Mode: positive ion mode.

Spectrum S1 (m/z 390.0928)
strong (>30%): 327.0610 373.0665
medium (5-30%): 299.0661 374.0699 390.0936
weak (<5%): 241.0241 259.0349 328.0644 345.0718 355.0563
Mass differences fit NH3 to 373.0665. Ranked ion formulas (unconfirmed): C17H16N3O8+ (81% of fragment height); C15H18F2N3O5S+ (93% of fragment height). If C17H16N3O8+: peaks explained: 373.0665 C17H13N2O8+, 355.0563 C17H11N2O7+, 345.0718 C16H13N2O7+, 327.0610 C16H11N2O6+, 299.0661 C15H11N2O5+. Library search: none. It comes off at 2.3 min.

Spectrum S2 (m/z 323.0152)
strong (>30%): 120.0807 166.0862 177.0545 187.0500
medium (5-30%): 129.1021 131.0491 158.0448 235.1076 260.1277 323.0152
By mass alone: 120.0807 C8H10N+. Often a marker: 120.0807 (phenylalanine immonium); isomers are possible. No confident formula. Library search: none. It comes off at 2.4 min.

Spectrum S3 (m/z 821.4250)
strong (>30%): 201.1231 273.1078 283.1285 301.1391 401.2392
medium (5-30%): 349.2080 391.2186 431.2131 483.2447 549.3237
No confident formula. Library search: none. It comes off at 2.4 min.

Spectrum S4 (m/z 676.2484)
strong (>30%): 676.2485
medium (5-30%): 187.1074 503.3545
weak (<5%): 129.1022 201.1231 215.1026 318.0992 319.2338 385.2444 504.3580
By mass alone: 129.1022 C6H13N2O+. No confident formula. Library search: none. It comes off at 2.4 min.

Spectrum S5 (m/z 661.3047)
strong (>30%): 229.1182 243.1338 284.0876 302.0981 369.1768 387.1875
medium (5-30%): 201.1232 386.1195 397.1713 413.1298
No confident formula. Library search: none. It comes off at 2.4 min.

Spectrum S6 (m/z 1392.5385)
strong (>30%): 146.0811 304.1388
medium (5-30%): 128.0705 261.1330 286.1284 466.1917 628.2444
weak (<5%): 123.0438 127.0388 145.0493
By mass alone: 146.0811 C6H12NO3+, 128.0705 C6H10NO2+. No confident formula. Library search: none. It comes off at 2.4 min.

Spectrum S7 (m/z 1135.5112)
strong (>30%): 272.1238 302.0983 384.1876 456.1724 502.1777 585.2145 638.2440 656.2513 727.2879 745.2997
No confident formula. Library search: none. It comes off at 2.4 min.

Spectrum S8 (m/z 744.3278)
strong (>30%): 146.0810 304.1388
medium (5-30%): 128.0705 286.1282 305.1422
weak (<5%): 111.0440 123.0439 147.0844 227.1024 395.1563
By mass alone: 146.0810 C6H12NO3+, 128.0705 C6H10NO2+. No confident formula. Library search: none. It comes off at 2.5 min.

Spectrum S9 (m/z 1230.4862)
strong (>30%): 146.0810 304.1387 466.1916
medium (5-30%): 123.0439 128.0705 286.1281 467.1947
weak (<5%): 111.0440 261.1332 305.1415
By mass alone: 146.0810 C6H12NO3+, 128.0705 C6H10NO2+, 123.0439 C7H7O2+. No confident formula. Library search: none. It comes off at 2.5 min.

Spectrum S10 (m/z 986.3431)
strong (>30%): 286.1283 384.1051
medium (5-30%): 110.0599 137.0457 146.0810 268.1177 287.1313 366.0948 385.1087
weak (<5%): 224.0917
By mass alone: 146.0810 C6H12NO3+, 137.0457 C5H5N4O+, 110.0599 C6H8NO+. No confident formula. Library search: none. It comes off at 2.5 min.

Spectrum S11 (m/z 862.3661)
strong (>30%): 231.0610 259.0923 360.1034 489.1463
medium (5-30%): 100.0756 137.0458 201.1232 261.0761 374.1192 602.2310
By mass alone: 137.0458 C5H5N4O+, 100.0756 C5H10NO+. No confident formula. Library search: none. It comes off at 2.6 min.

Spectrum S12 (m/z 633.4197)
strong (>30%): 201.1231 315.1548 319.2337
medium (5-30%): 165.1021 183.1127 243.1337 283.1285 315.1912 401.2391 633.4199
By mass alone: 165.1021 C9H13N2O+. Ranked ion formulas (unconfirmed): C32H58N4NaO7+ (89% of fragment height). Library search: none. It comes off at 2.6 min.

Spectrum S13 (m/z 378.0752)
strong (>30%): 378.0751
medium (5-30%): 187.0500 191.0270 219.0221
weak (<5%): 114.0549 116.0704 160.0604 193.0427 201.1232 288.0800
Ranked ion formulas (unconfirmed): C16H16N3O6S+ (81% of fragment height). If right, neutral C16H15N3O6S, [M+H]+. If C16H16N3O6S+: peaks explained: 288.0800 C14H14N3O2S+, 219.0221 C10H7N2O2S+, 193.0427 C9H9N2OS+, 191.0270 C9H7N2OS+, 187.0500 C10H7N2O2+, 160.0604 C6H10NO4+, 116.0704 C5H10NO2+, 114.0549 C5H8NO2+. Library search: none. It comes off at 2.6 min.

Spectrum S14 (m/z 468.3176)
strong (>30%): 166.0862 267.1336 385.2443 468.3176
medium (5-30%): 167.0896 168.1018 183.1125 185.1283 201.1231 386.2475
Tentative composition C23H42N5O5+. It comes off at 2.7 min.
Peak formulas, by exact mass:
m/z 468.3176 precursor
m/z 385.2443 C18H33N4O5+
m/z 267.1336 C13H19N2O4+
m/z 185.1283 C9H17N2O2+
m/z 183.1125 C9H15N2O2+
m/z 168.1018 C9H14NO2+
m/z 166.0862 C9H12NO2+

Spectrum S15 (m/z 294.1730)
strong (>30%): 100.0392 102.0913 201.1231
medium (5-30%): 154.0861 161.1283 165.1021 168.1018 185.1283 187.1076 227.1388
By mass alone: 102.0913 C5H12NO+. No confident formula. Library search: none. It comes off at 2.7 min.

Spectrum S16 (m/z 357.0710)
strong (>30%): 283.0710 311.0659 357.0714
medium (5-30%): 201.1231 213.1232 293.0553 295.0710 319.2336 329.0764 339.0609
Tentative composition C17H13N2O7+. It comes off at 2.8 min.
Peak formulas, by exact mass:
m/z 357.0714 precursor
m/z 339.0609 C17H11N2O6+
m/z 329.0764 C16H13N2O6+
m/z 311.0659 C16H11N2O5+
m/z 295.0710 C16H11N2O4+
m/z 293.0553 C16H9N2O4+
m/z 283.0710 C15H11N2O4+

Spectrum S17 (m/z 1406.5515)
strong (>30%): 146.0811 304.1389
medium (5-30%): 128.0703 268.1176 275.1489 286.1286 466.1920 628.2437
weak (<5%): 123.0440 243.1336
By mass alone: 146.0811 C6H12NO3+, 128.0703 C6H10NO2+. No confident formula. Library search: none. It comes off at 2.8 min.

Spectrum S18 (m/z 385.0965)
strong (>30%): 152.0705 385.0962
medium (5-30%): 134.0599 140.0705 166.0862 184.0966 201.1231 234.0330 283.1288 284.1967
By mass alone: 166.0862 C9H12NO2+, 152.0705 C8H10NO2+, 140.0705 C7H10NO2+. Ranked ion formulas (unconfirmed): C18H17N4O4S+ (73% of fragment height). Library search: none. It comes off at 2.8 min.

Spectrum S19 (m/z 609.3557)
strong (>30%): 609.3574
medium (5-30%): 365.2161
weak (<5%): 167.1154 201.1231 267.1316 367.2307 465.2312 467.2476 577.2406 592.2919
Tentative composition C27H50N6NaO8+. A better scan would help confirm this. It comes off at 2.8 min.
Chance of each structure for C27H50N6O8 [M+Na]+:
CC(=O)NCCCCCNC(=O)CCC(=O)N(O)CCCCCNC(=O)CCC(=O)N(O)CCCCCNC(C)=O 24%
CC(=O)NCCCCCNC(=O)CCC(=O)NCCCCCN(O)C(=O)CCC(=O)NCCCCCN(O)C(C)=O 6%
not listed 70%
Peak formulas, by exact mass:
m/z 609.3574 precursor
m/z 467.2476 C20H36N4NaO7+
m/z 465.2312 C20H34N4NaO7+
m/z 267.1316 C11H20N2NaO4+
m/z 167.1154 C7H16N2NaO+

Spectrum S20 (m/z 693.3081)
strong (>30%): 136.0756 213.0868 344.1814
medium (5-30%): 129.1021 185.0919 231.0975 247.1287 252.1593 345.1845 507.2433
By mass alone: 136.0756 C8H10NO+, 129.1021 C6H13N2O+. Often a marker: 136.0756 (tyrosine immonium); isomers are possible. Ranked ion formulas (unconfirmed): C31H45N6O12+ (100% of fragment height). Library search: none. It comes off at 2.8 min.

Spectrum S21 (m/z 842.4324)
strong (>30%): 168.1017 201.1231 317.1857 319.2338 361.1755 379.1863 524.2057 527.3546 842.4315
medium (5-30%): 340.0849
Tentative composition C46H60N5O10+. It comes off at 2.8 min.
Peak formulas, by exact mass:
m/z 842.4315 precursor
m/z 524.2057 C32H30NO6+
m/z 379.1863 C19H27N2O6+
m/z 361.1755 C19H25N2O5+
m/z 319.2338 C14H31N4O4+
m/z 317.1857 C18H25N2O3+
m/z 168.1017 C9H14NO2+

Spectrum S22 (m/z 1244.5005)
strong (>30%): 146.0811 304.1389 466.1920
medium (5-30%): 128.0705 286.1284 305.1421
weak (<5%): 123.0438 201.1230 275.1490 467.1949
By mass alone: 146.0811 C6H12NO3+, 128.0705 C6H10NO2+. No confident formula. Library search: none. It comes off at 2.9 min.

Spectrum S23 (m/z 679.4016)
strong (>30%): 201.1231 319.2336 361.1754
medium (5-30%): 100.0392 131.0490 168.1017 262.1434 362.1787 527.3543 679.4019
By mass alone: 168.1017 C9H14NO2+, 100.0392 C4H6NO2+. No confident formula. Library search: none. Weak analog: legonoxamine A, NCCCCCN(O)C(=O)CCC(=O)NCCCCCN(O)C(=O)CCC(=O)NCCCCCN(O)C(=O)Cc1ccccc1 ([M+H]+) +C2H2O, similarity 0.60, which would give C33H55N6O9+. It comes off at 3.0 min.

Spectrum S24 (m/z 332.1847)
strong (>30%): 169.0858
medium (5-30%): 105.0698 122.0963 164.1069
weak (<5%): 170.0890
By mass alone: 169.0858 C9H13O3+, 164.1069 C10H14NO+, 122.0963 C8H12N+, 105.0698 C8H9+. Ranked ion formulas (unconfirmed): C19H26NO4+ (86% of fragment height). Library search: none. It comes off at 3.0 min.

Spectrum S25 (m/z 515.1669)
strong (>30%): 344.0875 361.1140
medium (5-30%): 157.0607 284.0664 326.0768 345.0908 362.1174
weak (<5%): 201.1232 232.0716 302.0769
By mass alone: 157.0607 C6H9N2O3+. Ranked ion formulas (unconfirmed): C26H23N6O6+ (100% of fragment height). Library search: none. It comes off at 3.1 min.

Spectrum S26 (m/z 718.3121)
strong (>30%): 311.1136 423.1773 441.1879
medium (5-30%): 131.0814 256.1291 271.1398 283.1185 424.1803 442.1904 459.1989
By mass alone: 131.0814 C5H11N2O2+. No confident formula. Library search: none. It comes off at 3.1 min.

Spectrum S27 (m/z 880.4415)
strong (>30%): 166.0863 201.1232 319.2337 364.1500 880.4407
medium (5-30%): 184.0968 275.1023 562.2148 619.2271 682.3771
By mass alone: 166.0863 C9H12NO2+. No confident formula. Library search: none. It comes off at 3.1 min.

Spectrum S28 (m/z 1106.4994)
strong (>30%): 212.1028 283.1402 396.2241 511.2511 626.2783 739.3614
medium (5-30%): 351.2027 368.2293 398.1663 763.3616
No confident formula. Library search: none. It comes off at 3.1 min.

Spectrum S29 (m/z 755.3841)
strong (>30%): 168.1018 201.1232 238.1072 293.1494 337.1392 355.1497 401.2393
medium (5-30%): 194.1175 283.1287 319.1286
By mass alone: 168.1018 C9H14NO2+. No confident formula. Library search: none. It comes off at 3.1 min.

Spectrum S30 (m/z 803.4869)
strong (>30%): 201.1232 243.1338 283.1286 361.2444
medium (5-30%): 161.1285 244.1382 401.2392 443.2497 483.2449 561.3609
Tentative composition C36H67N8O12+. It comes off at 3.2 min.
Peak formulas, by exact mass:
m/z 561.3609 C25H49N6O8+
m/z 483.2449 C22H35N4O8+
m/z 443.2497 C20H35N4O7+
m/z 361.2444 C16H33N4O5+
m/z 283.1286 C13H19N2O5+
m/z 243.1338 C11H19N2O4+
m/z 161.1285 C7H17N2O2+

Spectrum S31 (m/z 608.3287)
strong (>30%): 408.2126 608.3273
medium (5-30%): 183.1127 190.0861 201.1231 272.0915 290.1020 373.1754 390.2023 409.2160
No confident formula. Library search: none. It comes off at 3.2 min.

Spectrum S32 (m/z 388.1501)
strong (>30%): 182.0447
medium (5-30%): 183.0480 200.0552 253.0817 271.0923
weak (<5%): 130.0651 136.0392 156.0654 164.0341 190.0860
Likely formula C19H21N3O6 ([M+H]+, ion C19H22N3O6+). It comes off at 3.2 min.
Peak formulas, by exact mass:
m/z 271.0923 C11H15N2O6+
m/z 253.0817 C11H13N2O5+
m/z 200.0552 C8H10NO5+
m/z 182.0447 C8H8NO4+
m/z 164.0341 C8H6NO3+
m/z 156.0654 C7H10NO3+
m/z 136.0392 C7H6NO2+

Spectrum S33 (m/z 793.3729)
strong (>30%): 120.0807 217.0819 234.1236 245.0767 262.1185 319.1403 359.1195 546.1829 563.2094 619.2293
By mass alone: 120.0807 C8H10N+. Often a marker: 120.0807 (phenylalanine immonium); isomers are possible. No confident formula. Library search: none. It comes off at 3.3 min.

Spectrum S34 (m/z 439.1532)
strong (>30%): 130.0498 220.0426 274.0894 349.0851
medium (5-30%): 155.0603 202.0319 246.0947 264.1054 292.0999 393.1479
Mass differences fit CH2O2 to 393.1479. Ranked ion formulas (unconfirmed): C20H27N2O7S+ (93% of fragment height). If right, neutral C20H26N2O7S, [M+H]+. If C20H27N2O7S+: peaks explained: 393.1479 C19H25N2O5S+, 349.0851 C16H17N2O5S+, 292.0999 C15H18NO3S+, 274.0894 C15H16NO2S+, 264.1054 C14H18NO2S+, 246.0947 C14H16NOS+, 220.0426 C11H10NO2S+, 202.0319 C11H8NOS+, 155.0603 C10H7N2+, 130.0498 C5H8NO3+. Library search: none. It comes off at 3.3 min.

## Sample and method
Organism or sample type: Streptomyces sp.
Acquired on: Q Exactive
Extract: methanol
Method: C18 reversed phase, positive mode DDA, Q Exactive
Time: 14 days
Material: culture extract
Medium: ISP-2 agar
Study: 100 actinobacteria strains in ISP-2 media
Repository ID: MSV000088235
